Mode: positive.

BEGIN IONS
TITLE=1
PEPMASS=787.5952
102.0674 9
120.0794 11 C8H10N+
184.0706 40
186.1261 9 C13H16N+
201.1204 13
223.0876 8
247.1431 8 C14H19N2O2+
350.2623 10
363.8531 9
603.5308 44
604.5375 14 C35H75NO4P+ loss of C8H9NO4
605.4610 8 C32H66N2O6P+ loss of C11H18O2
605.5502 100
606.5502 27
607.5685 12
689.7795 9
783.8632 9
787.6005 10 C43H84N2O8P+ precursor
END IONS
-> Tentative composition C43H84N2O8P+. Eluted at 356 s.

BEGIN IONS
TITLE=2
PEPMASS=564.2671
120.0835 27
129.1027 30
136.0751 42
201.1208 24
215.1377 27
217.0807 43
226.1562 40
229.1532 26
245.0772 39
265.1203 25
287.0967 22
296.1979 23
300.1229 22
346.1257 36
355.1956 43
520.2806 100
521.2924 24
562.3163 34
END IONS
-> Fragments with one fitting formula: 136.0751 C8H10NO+. Commonly read as 136.0751 (tyrosine immonium), though other structures fit. Eluted at 216 s.

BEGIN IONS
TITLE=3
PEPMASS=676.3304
86.0945 15
120.0770 15 C3H10N3O2+
157.1346 40
159.0897 24
213.0873 13 C10H9N6+
215.1410 20 C13H17N3+•
229.1519 16
230.0756 15 C8H12N3O5+
230.1149 13
243.1325 17 C11H19N2O4+
251.1194 20
263.1374 100 C14H19N2O3+
264.1404 31
298.1281 13
414.1904 21
415.2060 16
431.2108 18 C18H31N4O8+
676.3349 24 C31H46N7O10+ precursor
END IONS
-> C31H46N7O10+; most likely C31H45N7O10 as [M+H]+. No structure assigned. Class: Peptidomimetics. This scan alone may not settle the call. Eluted at 225 s.

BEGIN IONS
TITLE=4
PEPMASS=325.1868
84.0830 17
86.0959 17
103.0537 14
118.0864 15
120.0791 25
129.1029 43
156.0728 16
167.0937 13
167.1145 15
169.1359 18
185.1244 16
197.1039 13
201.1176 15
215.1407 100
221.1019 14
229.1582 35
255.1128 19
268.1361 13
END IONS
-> Fragments with one fitting formula: 118.0864 C5H12NO2+, 103.0537 C8H7+, 86.0959 C5H12N+. Commonly read as 86.0959 (leucine or isoleucine immonium), though other structures fit. Eluted at 171 s.

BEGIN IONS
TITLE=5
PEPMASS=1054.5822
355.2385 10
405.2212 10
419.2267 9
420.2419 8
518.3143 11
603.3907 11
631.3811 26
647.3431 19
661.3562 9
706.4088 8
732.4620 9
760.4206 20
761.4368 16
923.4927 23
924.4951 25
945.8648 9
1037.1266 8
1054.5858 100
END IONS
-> No confident match or formula. Eluted at 288 s.

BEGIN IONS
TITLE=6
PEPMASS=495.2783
86.0962 29 C5H12N+
120.0791 29
129.1023 26 C6H13N2O+
136.0770 39
143.1179 28 C7H15N2O+
173.1274 43 C8H17N2O2+
182.0791 67 C7H10N4O2+•
201.1220 100 C9H17N2O3+
215.1389 54
229.1171 31 C10H17N2O4+
233.1622 23 C12H22N2NaO+
235.1118 25 C17H15O+
260.1521 23
277.1165 32
279.1647 38 C10H23N4O5+
295.1669 42 C20H23O2+
296.1924 36 C13H27N3NaO3+ loss of C9H13NO4
495.2806 37
END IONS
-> C22H40N4NaO7+; most likely C22H40N4O7 as [M+Na]+. No structure assigned. Another ion of the same compound would help confirm this. Eluted at 223 s.

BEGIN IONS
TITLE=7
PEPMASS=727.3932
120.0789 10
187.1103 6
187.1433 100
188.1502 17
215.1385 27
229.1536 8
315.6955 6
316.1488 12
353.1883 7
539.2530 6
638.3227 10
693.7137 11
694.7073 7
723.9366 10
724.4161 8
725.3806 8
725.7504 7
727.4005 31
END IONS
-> Ranked ion formulas (unconfirmed): C44H59N2O3S2+ (66% of fragment height). Eluted at 256 s.

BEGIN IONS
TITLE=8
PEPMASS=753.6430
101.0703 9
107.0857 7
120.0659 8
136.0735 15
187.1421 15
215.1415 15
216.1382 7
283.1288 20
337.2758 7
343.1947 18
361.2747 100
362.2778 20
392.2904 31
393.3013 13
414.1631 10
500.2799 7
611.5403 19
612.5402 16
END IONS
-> Fragments with one fitting formula: 107.0857 C8H11+, 101.0703 C4H9N2O+. Eluted at 381 s.

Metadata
Organism: Homo sapiens
Instrument: maXis
Study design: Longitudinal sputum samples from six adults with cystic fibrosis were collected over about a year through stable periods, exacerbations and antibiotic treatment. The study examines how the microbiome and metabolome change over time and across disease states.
This injection: material: sputum; extract: ethyl acetate and methanol; clinical group: cystic fibrosis; method: Bruker maXis Impact II, C18 reversed-phase LC-MS/MS
Dataset: Longitudinal CF Sputum Samples
